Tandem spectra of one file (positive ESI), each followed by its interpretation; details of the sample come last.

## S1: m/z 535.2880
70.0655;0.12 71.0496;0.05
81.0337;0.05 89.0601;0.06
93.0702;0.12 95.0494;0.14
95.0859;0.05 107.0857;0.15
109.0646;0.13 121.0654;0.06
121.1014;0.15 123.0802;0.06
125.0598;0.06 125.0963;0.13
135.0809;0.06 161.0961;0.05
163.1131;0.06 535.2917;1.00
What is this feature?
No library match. Formula: undetermined. By mass alone: 135.0809 C9H11O+, 125.0963 C8H13O+, 125.0598 C7H9O2+, 123.0802 C8H11O+, 121.1014 C9H13+, 121.0654 C8H9O+, 109.0646 C7H9O+, 107.0857 C8H11+, 95.0859 C7H11+, 95.0494 C6H7O+, 93.0702 C7H9+, 89.0601 C4H9O2+, 81.0337 C5H5O+, 71.0496 C4H7O+, 70.0655 C4H8N+. tR 222 s.

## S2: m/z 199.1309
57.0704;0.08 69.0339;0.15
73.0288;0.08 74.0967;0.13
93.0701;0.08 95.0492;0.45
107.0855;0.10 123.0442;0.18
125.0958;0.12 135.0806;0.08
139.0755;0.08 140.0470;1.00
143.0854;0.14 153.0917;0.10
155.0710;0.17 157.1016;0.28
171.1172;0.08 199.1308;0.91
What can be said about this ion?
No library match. Formula: undetermined. By mass alone: 153.0917 C9H13O2+, 74.0967 C4H12N+, 57.0704 C4H9+. tR 198 s.

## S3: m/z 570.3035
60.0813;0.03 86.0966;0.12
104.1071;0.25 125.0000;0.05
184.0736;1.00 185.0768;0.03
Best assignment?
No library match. Candidate ion formulas, none certain: C30H45NNaO8+ (score 0.54, explains 86%). The first would be C30H45NO8 as [M+Na]+. If C30H45NNaO8+: peaks explained: 184.0736 C10H11NNaO+, 104.1071 C5H14NO+, 86.0966 C5H12N+. tR 222 s.

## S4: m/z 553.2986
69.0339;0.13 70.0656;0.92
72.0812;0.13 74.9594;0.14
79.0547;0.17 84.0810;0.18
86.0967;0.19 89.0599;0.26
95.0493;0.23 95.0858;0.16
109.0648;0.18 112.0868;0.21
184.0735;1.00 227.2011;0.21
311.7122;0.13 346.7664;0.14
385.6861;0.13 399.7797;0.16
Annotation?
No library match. Formula: undetermined. By mass alone: 112.0868 C5H10N3+, 109.0648 C7H9O+, 95.0858 C7H11+, 95.0493 C6H7O+, 89.0599 C4H9O2+, 86.0967 C5H12N+, 84.0810 C5H10N+, 79.0547 C6H7+, 72.0812 C4H10N+, 70.0656 C4H8N+, 69.0339 C4H5O+. tR 196 s.

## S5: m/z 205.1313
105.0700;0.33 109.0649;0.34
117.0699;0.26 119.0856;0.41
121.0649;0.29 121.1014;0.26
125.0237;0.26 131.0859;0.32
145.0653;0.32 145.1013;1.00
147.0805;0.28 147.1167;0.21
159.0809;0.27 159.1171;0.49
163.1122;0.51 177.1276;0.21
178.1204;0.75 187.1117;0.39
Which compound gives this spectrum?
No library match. Formula: undetermined. Mass differences fit HCN to 178.1204. By mass alone: 121.1014 C9H13+, 109.0649 C7H9O+. tR 201 s.

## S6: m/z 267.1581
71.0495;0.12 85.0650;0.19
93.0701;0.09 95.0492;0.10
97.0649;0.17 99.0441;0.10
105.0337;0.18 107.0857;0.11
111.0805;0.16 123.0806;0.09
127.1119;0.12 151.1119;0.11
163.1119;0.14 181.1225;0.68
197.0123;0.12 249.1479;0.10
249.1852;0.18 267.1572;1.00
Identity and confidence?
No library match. Candidate ion formulas, none certain: C15H23O4+ (score 0.79, explains 90%). If C15H23O4+: assigned ions: 249.1479 C15H21O3+, 181.1225 C11H17O2+, 163.1119 C11H15O+, 151.1119 C10H15O+, 127.1119 C8H15O+, 123.0806 C8H11O+, 111.0805 C7H11O+, 107.0857 C8H11+, 105.0337 C7H5O+, 99.0441 C5H7O2+, 97.0649 C6H9O+, 95.0492 C6H7O+, 93.0701 C7H9+, 85.0650 C5H9O+, 71.0495 C4H7O+. Mass differences fit H2O to 249.1479. tR 203 s.

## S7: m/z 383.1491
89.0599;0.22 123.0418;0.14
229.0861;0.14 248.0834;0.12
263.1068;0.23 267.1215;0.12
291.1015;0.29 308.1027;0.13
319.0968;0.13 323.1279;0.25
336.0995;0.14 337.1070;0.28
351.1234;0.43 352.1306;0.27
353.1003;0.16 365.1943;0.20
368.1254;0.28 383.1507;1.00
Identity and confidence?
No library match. Formula: undetermined. Mass differences fit CH4O to 351.1234, C2H6O to 337.1070, C2H4O2 to 323.1279. By mass alone: 89.0599 C4H9O2+. tR 192 s.

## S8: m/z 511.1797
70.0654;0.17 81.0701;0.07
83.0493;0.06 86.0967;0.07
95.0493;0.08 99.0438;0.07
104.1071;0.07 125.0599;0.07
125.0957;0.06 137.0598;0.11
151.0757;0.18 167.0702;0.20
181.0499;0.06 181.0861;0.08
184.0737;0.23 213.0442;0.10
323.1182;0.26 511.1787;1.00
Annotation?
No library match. Formula: undetermined. By mass alone: 151.0757 C9H11O2+, 125.0599 C7H9O2+, 104.1071 C5H14NO+, 95.0493 C6H7O+, 86.0967 C5H12N+, 83.0493 C5H7O+, 81.0701 C6H9+, 70.0654 C4H8N+. tR 196 s.

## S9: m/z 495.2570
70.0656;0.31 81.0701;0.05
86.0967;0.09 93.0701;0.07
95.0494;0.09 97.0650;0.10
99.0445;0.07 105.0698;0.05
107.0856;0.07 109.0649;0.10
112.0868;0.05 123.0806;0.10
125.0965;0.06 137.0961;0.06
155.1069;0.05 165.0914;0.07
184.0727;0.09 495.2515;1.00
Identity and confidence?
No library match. Formula: undetermined. By mass alone: 165.0914 C10H13O2+, 155.1069 C9H15O2+, 137.0961 C9H13O+, 125.0965 C8H13O+, 123.0806 C8H11O+, 112.0868 C5H10N3+, 109.0649 C7H9O+, 107.0856 C8H11+, 105.0698 C8H9+, 99.0445 C5H7O2+, 97.0650 C6H9O+, 95.0494 C6H7O+, 93.0701 C7H9+, 86.0967 C5H12N+, 81.0701 C6H9+, 70.0656 C4H8N+. tR 200 s.

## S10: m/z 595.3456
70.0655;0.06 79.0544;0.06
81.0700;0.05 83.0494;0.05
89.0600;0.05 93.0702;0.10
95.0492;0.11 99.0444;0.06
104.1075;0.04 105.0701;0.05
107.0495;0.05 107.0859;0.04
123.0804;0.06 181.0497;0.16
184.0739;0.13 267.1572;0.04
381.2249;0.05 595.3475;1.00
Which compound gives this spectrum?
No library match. Formula: undetermined. By mass alone: 123.0804 C8H11O+, 107.0859 C8H11+, 107.0495 C7H7O+, 105.0701 C8H9+, 104.1075 C5H14NO+, 99.0444 C5H7O2+, 95.0492 C6H7O+, 93.0702 C7H9+, 89.0600 C4H9O2+, 83.0494 C5H7O+, 81.0700 C6H9+, 79.0544 C6H7+, 70.0655 C4H8N+. tR 224 s.

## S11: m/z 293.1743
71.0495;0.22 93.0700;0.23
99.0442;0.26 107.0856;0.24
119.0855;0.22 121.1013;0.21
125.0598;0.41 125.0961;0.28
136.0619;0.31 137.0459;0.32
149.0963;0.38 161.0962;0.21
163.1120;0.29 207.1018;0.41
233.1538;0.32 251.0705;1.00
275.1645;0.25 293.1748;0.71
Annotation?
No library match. Formula: undetermined. Mass differences fit H2O to 275.1645, C2H4O2 to 233.1538. By mass alone: 163.1120 C11H15O+, 149.0963 C10H13O+, 125.0961 C8H13O+, 125.0598 C7H9O2+, 121.1013 C9H13+, 119.0855 C9H11+, 107.0856 C8H11+, 99.0442 C5H7O2+, 93.0700 C7H9+, 71.0495 C4H7O+. tR 199 s.

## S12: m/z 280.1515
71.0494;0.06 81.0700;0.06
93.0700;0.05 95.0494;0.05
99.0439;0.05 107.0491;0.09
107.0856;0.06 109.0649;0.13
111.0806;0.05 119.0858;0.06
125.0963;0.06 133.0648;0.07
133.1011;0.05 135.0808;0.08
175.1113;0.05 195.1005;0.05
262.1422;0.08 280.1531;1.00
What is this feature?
C13H23NNaO4+; most likely C13H23NO4 as [M+Na]+. No structure assigned. This ion alone may not settle the call. tR 220 s.
Assigned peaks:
71.0494 C4H7O+
81.0700 C6H9+
93.0700 C7H9+
95.0494 C6H7O+
99.0439 C5H7O2+
107.0491 C7H7O+
107.0856 C8H11+
109.0649 C7H9O+
111.0806 C7H11O+
119.0858 C9H11+
125.0963 C8H13O+
133.0648 C9H9O+
133.1011 C10H13+
135.0808 C9H11O+
175.1113 C12H15O+
262.1422 C13H21NNaO3+
280.1531 C13H23NNaO4+ (precursor)

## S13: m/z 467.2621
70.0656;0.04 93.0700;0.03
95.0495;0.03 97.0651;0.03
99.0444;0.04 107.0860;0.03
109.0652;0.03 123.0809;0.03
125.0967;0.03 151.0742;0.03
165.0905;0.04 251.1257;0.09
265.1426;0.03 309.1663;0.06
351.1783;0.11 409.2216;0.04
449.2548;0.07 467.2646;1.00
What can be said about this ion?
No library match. Formula: undetermined. By mass alone: 125.0967 C8H13O+, 123.0809 C8H11O+, 109.0652 C7H9O+, 107.0860 C8H11+, 99.0444 C5H7O2+, 97.0651 C6H9O+, 95.0495 C6H7O+, 93.0700 C7H9+, 70.0656 C4H8N+. tR 219 s.

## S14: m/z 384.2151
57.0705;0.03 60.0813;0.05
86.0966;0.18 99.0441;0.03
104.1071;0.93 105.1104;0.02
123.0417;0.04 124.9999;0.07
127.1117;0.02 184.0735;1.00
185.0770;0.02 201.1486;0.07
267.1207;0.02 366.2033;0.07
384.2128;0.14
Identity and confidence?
A weak lead: LPC 8:0, C16H34NO7P, [M+H]+. tR 220 s.
Assigned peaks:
60.0813 C3H10N+
86.0966 C5H12N+
104.1071 C5H14NO+
124.9999 C2H6O4P+
184.0735 C5H15NO4P+
201.1486 C11H21O3+
366.2033 C16H33NO6P+
384.2128 C16H35NO7P+ (precursor)

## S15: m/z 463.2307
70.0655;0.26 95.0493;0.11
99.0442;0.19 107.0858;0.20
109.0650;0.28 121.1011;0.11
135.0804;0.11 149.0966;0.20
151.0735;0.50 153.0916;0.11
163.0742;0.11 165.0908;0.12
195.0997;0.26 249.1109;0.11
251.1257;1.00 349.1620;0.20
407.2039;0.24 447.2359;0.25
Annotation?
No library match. Formula: undetermined. By mass alone: 153.0916 C9H13O2+, 149.0966 C10H13O+, 135.0804 C9H11O+, 121.1011 C9H13+, 109.0650 C7H9O+, 107.0858 C8H11+, 99.0442 C5H7O2+, 95.0493 C6H7O+, 70.0655 C4H8N+. tR 221 s.

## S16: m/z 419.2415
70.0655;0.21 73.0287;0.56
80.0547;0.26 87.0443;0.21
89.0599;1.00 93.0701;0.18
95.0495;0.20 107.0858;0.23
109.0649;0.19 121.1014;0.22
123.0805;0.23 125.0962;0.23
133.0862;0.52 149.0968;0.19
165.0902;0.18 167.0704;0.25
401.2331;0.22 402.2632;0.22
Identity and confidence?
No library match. Formula: undetermined. By mass alone: 149.0968 C10H13O+, 133.0862 C6H13O3+, 125.0962 C8H13O+, 123.0805 C8H11O+, 121.1014 C9H13+, 109.0649 C7H9O+, 107.0858 C8H11+, 95.0495 C6H7O+, 93.0701 C7H9+, 89.0599 C4H9O2+, 87.0443 C4H7O2+, 73.0287 C3H5O2+, 70.0655 C4H8N+. tR 224 s.

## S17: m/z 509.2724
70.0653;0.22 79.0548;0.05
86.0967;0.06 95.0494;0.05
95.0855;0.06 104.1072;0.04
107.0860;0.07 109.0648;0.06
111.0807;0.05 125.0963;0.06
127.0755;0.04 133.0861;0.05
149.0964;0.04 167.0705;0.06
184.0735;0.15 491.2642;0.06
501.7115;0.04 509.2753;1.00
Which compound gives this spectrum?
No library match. Formula: undetermined. By mass alone: 149.0964 C10H13O+, 133.0861 C6H13O3+, 127.0755 C7H11O2+, 125.0963 C8H13O+, 111.0807 C7H11O+, 109.0648 C7H9O+, 107.0860 C8H11+, 104.1072 C5H14NO+, 95.0855 C7H11+, 95.0494 C6H7O+, 86.0967 C5H12N+, 79.0548 C6H7+, 70.0653 C4H8N+. tR 199 s.

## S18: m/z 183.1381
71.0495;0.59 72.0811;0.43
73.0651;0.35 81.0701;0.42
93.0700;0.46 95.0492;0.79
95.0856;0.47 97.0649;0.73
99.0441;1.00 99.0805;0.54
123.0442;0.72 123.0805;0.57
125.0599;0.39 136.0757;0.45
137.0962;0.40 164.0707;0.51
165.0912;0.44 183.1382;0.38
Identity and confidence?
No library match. Formula: undetermined. Mass differences fit C2H6O to 137.0962. By mass alone: 137.0962 C9H13O+, 125.0599 C7H9O2+, 123.0805 C8H11O+, 99.0805 C6H11O+, 99.0441 C5H7O2+, 97.0649 C6H9O+, 95.0856 C7H11+, 95.0492 C6H7O+, 93.0700 C7H9+, 81.0701 C6H9+, 73.0651 C4H9O+, 71.0495 C4H7O+. tR 198 s.

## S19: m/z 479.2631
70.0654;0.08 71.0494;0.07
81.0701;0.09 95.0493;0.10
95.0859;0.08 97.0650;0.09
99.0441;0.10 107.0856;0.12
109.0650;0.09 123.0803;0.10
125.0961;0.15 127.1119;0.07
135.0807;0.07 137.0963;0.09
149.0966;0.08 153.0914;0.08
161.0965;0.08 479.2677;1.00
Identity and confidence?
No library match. Formula: undetermined. By mass alone: 153.0914 C9H13O2+, 149.0966 C10H13O+, 137.0963 C9H13O+, 135.0807 C9H11O+, 127.1119 C8H15O+, 125.0961 C8H13O+, 123.0803 C8H11O+, 109.0650 C7H9O+, 107.0856 C8H11+, 99.0441 C5H7O2+, 97.0650 C6H9O+, 95.0859 C7H11+, 95.0493 C6H7O+, 81.0701 C6H9+, 71.0494 C4H7O+, 70.0654 C4H8N+. tR 222 s.

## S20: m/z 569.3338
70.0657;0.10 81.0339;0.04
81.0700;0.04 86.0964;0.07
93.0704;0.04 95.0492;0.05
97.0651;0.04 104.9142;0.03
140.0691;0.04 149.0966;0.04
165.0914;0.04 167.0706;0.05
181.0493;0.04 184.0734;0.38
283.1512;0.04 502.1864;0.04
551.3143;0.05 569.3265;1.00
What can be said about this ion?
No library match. Candidate ion formulas, none certain: C31H45N4O6+ (score 0.09, explains 83%). By mass alone: 167.0706 C9H11O3+, 165.0914 C10H13O2+, 149.0966 C10H13O+, 97.0651 C6H9O+, 95.0492 C6H7O+, 93.0704 C7H9+, 86.0964 C5H12N+, 81.0700 C6H9+, 81.0339 C5H5O+, 70.0657 C4H8N+. tR 200 s.

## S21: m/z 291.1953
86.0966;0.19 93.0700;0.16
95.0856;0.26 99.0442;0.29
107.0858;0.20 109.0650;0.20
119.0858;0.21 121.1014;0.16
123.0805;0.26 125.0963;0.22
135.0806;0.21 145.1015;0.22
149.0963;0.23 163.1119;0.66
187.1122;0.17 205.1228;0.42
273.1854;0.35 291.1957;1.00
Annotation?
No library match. Formula: undetermined. Mass differences fit H2O to 273.1854. By mass alone: 163.1119 C11H15O+, 149.0963 C10H13O+, 145.1015 C11H13+, 135.0806 C9H11O+, 125.0963 C8H13O+, 123.0805 C8H11O+, 121.1014 C9H13+, 119.0858 C9H11+, 109.0650 C7H9O+, 107.0858 C8H11+, 99.0442 C5H7O2+, 95.0856 C7H11+, 93.0700 C7H9+, 86.0966 C5H12N+. tR 202 s.

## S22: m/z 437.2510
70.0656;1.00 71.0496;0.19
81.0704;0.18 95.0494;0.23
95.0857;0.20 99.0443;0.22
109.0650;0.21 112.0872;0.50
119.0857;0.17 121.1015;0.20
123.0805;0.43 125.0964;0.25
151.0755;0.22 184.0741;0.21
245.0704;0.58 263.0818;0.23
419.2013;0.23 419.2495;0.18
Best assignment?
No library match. Formula: undetermined. By mass alone: 125.0964 C8H13O+, 123.0805 C8H11O+, 121.1015 C9H13+, 119.0857 C9H11+, 112.0872 C5H10N3+, 109.0650 C7H9O+, 99.0443 C5H7O2+, 95.0857 C7H11+, 95.0494 C6H7O+, 81.0704 C6H9+, 71.0496 C4H7O+, 70.0656 C4H8N+. tR 193 s.

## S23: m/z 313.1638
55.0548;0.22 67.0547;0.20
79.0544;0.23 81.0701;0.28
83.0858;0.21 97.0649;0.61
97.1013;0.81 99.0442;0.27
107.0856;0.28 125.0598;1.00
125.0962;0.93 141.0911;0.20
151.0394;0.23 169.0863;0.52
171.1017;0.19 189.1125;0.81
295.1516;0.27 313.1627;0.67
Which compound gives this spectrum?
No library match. Formula: undetermined. By mass alone: 171.1017 C9H15O3+, 169.0863 C9H13O3+, 141.0911 C8H13O2+, 125.0962 C8H13O+, 125.0598 C7H9O2+, 107.0856 C8H11+, 99.0442 C5H7O2+, 97.1013 C7H13+, 97.0649 C6H9O+, 83.0858 C6H11+, 81.0701 C6H9+, 79.0544 C6H7+, 67.0547 C5H7+, 55.0548 C4H7+. tR 228 s.

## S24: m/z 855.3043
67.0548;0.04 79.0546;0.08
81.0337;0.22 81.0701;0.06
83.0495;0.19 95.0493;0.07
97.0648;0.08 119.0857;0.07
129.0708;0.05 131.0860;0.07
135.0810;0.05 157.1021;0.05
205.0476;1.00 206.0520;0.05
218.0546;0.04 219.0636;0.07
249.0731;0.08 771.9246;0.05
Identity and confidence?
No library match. Formula: undetermined. By mass alone: 131.0860 C10H11+, 119.0857 C9H11+, 97.0648 C6H9O+, 95.0493 C6H7O+, 83.0495 C5H7O+, 81.0701 C6H9+, 81.0337 C5H5O+, 79.0546 C6H7+. tR 195 s.

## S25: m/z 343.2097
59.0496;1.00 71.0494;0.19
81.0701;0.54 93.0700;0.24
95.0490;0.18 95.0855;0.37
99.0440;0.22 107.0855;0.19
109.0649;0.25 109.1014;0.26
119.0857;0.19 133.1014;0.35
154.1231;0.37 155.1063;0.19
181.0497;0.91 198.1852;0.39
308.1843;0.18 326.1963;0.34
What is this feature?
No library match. Formula: undetermined. By mass alone: 154.1231 C9H16NO+, 133.1014 C10H13+, 119.0857 C9H11+, 109.1014 C8H13+, 109.0649 C7H9O+, 107.0855 C8H11+, 99.0440 C5H7O2+, 95.0855 C7H11+, 95.0490 C6H7O+, 93.0700 C7H9+, 81.0701 C6H9+, 71.0494 C4H7O+, 59.0496 C3H7O+. tR 227 s.

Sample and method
Source: Homo sapiens
Acquired on: Q Exactive
Run details: method: C18 RP-UHPLC Q Exactive positive; material: feces; extract: 100% water; swab type: S3
Study: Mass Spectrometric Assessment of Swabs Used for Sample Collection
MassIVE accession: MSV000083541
